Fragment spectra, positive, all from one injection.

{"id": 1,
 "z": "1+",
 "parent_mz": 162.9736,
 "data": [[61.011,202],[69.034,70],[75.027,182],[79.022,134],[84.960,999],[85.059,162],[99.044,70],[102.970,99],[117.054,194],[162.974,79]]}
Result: Unknown. Elutes at 1.1 min.

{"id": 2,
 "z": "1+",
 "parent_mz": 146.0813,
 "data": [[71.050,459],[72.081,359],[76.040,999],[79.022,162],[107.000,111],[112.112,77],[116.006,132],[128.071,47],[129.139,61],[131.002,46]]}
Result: [M+H]+ of C6H11NO3; best candidate, uncertain: N-Isobutyrylglycine, CC(C)C(=O)NCC(=O)O. Class: Carboxylic acids and derivatives. Elutes at 1.2 min.
Fragment ions: m/z 71.050 C4H7O+ loss of C2H5NO2; m/z 72.081 C4H10N+ loss of C2H2O3; m/z 76.040 C2H6NO2+ loss of C4H6O; m/z 128.071 C6H10NO2+ loss of H2O
Ranked candidates for C6H11NO3 [M+H]+: N-Isobutyrylglycine, CC(C)C(=O)NCC(=O)O: 0.68; something else: 0.32

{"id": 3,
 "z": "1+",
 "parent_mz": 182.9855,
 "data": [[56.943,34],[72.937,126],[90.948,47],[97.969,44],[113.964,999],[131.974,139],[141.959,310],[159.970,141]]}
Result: Likely inorganic or metal-containing ion. Elutes at 1.7 min.

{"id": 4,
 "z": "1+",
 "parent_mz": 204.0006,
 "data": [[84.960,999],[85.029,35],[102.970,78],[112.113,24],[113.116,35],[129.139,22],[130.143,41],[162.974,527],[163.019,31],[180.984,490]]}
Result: Likely inorganic or metal-containing ion. Elutes at 2.0 min.

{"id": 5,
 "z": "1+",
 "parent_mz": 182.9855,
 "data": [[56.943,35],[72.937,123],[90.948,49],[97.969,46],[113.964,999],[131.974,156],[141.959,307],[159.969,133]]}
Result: Likely inorganic or metal-containing ion. Elutes at 2.2 min.

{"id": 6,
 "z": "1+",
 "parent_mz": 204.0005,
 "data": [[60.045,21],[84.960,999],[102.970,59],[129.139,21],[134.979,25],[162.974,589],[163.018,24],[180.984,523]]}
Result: Likely inorganic or metal-containing ion. Elutes at 2.4 min.

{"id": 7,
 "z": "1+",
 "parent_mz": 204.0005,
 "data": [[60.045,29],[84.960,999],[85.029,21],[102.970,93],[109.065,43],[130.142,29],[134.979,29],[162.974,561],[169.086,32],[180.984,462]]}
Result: Likely inorganic or metal-containing ion. Elutes at 2.8 min.

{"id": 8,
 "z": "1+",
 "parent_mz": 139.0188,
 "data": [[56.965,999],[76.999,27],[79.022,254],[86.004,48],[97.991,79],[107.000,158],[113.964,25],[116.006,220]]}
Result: Likely calcium adduct ion: CaC4H7N2O+. Elutes at 3.3 min.

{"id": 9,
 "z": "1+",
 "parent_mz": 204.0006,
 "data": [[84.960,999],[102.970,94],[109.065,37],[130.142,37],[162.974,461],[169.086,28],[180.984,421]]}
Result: Likely inorganic or metal-containing ion. Elutes at 3.5 min.

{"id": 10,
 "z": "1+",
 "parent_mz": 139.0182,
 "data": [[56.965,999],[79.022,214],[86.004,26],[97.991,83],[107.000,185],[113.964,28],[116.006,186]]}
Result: Likely calcium adduct ion: CaC4H7N2O+. Elutes at 3.7 min.

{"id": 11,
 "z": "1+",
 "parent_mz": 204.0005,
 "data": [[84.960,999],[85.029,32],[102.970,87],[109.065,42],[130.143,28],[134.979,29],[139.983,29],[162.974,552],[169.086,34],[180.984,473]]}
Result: Likely inorganic or metal-containing ion. Elutes at 4.1 min.

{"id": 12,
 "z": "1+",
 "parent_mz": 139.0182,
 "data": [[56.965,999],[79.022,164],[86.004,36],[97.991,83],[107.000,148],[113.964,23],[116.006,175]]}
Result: Likely calcium adduct ion: CaC4H7N2O+. Elutes at 4.2 min.

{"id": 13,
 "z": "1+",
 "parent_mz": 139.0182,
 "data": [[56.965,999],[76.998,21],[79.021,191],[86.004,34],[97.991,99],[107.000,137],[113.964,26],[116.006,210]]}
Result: Likely calcium adduct ion: CaC4H7N2O+. Elutes at 4.7 min.

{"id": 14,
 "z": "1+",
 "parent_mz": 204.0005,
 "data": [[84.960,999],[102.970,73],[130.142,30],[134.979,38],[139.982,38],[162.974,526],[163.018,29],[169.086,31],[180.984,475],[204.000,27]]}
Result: Likely inorganic or metal-containing ion. Elutes at 4.8 min.

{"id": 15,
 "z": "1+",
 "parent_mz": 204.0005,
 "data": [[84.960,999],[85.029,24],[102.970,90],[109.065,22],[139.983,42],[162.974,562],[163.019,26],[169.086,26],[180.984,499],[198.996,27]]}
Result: Likely inorganic or metal-containing ion. Elutes at 5.1 min.

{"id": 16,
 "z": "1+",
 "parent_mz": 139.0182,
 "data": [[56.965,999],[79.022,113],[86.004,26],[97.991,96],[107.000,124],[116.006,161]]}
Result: Likely calcium adduct ion: CaC4H7N2O+. Elutes at 5.4 min.

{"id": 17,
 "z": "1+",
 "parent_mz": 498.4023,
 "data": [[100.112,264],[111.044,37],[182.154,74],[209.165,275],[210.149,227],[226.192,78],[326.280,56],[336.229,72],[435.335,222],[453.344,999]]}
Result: Mass differences fit C2H7N to 453.344. Elutes at 5.4 min.

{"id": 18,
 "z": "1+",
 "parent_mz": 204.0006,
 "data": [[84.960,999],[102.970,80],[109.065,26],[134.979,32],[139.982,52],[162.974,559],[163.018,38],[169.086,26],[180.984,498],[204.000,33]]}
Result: Likely inorganic or metal-containing ion. Elutes at 5.5 min.

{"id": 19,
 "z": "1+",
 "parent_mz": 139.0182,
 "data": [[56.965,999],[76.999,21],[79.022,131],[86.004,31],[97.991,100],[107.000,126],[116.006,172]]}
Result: Likely calcium adduct ion: CaC4H7N2O+. Elutes at 5.7 min.

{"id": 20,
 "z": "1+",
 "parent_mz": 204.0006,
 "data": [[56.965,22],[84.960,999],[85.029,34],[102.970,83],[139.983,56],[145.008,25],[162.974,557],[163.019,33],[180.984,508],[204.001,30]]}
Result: Likely inorganic or metal-containing ion. Elutes at 5.8 min.

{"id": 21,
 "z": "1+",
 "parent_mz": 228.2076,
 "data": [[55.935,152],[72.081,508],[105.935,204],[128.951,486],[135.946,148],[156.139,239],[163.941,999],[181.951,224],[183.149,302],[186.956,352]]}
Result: Likely inorganic or metal-containing ion. This scan alone may not settle the call. Elutes at 5.8 min.

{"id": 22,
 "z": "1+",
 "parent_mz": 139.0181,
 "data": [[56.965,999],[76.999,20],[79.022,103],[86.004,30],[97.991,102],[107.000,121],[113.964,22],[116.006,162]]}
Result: Likely calcium adduct ion: CaC4H7N2O+. Elutes at 6.2 min.

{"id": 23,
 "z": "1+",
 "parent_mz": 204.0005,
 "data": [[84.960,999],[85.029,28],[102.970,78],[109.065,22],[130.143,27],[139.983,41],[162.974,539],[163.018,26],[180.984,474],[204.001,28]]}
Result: Likely inorganic or metal-containing ion. Elutes at 6.3 min.

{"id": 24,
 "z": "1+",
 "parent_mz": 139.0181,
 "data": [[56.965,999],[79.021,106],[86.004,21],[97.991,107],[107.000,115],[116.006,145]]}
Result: Likely calcium adduct ion: CaC4H7N2O+. Elutes at 6.7 min.

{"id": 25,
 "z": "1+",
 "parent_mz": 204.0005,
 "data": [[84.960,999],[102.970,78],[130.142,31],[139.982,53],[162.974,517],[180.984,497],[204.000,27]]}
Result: Likely inorganic or metal-containing ion. Elutes at 6.7 min.

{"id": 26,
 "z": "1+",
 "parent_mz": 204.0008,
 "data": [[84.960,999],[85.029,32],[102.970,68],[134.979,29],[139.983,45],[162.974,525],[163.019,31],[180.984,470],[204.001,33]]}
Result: Likely inorganic or metal-containing ion. Elutes at 7.5 min.

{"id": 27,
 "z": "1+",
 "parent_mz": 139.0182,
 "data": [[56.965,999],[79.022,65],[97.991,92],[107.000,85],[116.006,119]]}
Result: Likely calcium adduct ion: CaC4H7N2O+. Elutes at 7.7 min.

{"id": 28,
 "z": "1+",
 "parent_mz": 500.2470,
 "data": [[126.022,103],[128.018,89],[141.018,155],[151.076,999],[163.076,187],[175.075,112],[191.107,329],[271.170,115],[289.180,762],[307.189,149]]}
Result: Not annotated. Elutes at 8.0 min.

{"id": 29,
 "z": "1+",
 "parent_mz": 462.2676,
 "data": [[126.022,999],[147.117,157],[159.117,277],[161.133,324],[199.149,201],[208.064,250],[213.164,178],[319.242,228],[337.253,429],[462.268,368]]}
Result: Ion formula probably C26H40NO4S+. Possibly formed in the source. Elutes at 8.2 min.
Fragment ions: m/z 126.022 C2H8NO3S+; m/z 147.117 C11H15+; m/z 159.117 C12H15+; m/z 161.133 C12H17+; m/z 199.149 C15H19+; m/z 208.064 C7H14NO4S+; m/z 213.164 C16H21+; m/z 319.242 C24H31+ loss of C2H9NO4S; m/z 337.253 C24H33O+ loss of C2H7NO3S; m/z 462.268 precursor

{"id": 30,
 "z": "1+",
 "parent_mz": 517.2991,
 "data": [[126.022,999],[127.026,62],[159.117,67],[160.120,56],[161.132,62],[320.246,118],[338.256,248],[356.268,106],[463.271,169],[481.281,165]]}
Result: Ion formula probably C22H41N6O8+. This spectrum alone may not be enough to confirm it. Elutes at 8.2 min.
Fragment ions: m/z 159.117 C12H15+; m/z 160.120 C5H14N5O+; m/z 161.132 C12H17+; m/z 320.246 C17H30N5O+ loss of C5H11NO7; m/z 338.256 C17H32N5O2+ loss of C5H9NO6

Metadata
Organism or sample type: Mus musculus
MS platform: Q Exactive
Study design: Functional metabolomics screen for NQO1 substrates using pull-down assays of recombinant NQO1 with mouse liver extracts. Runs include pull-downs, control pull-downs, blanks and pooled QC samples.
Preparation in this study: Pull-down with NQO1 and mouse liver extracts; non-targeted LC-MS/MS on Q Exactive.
Sample metadata: material: liver extract
Data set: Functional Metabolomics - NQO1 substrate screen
